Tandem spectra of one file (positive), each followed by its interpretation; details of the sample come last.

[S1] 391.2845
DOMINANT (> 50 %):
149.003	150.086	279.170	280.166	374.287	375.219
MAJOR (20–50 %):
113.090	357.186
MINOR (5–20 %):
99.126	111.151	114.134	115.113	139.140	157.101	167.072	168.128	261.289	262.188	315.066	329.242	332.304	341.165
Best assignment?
Ion formula probably C24H39O4+. Much of the strong signal is not assigned to this ion. It comes off at 12.8 min.

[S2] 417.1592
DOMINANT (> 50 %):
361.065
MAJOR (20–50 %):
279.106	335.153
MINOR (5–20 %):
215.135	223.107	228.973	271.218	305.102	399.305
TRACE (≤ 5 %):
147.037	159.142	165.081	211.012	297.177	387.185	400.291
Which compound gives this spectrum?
Ion formula probably C19H31O6P2+. This scan alone may not settle the call. It comes off at 12.8 min.

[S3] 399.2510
DOMINANT (> 50 %):
299.163 [C12H28O6P+]
MINOR (5–20 %):
199.077	381.251
TRACE (≤ 5 %):
255.224	353.303
What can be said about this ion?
Tentatively Tri(butoxyethyl)phosphate, CCCCOCCOP(=O)(OCCOCCCC)OCCOCCCC (C18H39O7P, [M+H]+). This scan alone may not settle the call. It comes off at 13.0 min.
Structure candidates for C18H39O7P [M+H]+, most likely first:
  Tri(butoxyethyl)phosphate, CCCCOCCOP(=O)(OCCOCCCC)OCCOCCCC 0.52
  none of these 0.48

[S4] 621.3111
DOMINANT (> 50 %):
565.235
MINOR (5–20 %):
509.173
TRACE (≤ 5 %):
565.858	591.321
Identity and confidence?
The ion is C33H51O7P2+. This scan alone may not settle the call. Much of the strong signal is not assigned to this ion. It comes off at 13.1 min.

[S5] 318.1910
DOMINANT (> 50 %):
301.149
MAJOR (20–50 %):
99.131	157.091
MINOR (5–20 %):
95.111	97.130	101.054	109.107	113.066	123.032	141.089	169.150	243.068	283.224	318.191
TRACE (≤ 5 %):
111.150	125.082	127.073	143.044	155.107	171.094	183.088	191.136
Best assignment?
The ion is C15H28NO6+. This scan alone may not settle the call. Much of the strong signal is not assigned to this ion. It comes off at 13.1 min.

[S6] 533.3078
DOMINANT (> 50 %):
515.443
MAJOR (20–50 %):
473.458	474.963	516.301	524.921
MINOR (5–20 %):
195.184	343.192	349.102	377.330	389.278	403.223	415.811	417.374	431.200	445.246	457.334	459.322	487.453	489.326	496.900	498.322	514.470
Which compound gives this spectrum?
Ion formula probably C28H46NaO8+. This scan alone may not settle the call. It comes off at 13.2 min.

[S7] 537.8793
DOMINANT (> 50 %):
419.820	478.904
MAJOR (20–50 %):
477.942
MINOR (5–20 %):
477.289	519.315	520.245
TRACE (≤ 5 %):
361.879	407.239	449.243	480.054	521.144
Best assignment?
Ion formula probably C21H10BrKNO5S2+. This scan alone may not settle the call. It comes off at 13.2 min.

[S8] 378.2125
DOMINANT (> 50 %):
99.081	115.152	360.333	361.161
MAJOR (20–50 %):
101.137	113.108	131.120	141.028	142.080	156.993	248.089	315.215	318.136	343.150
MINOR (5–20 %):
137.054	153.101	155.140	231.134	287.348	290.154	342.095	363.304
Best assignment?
Ion formula probably C17H32NO8+. This scan alone may not settle the call. It comes off at 13.2 min.

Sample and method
Organism: Homo sapiens
Instrument: LTQ Velos ETD
Material: blood plasma
Method: LC-MS/MS lipidomics positive mode
Clinical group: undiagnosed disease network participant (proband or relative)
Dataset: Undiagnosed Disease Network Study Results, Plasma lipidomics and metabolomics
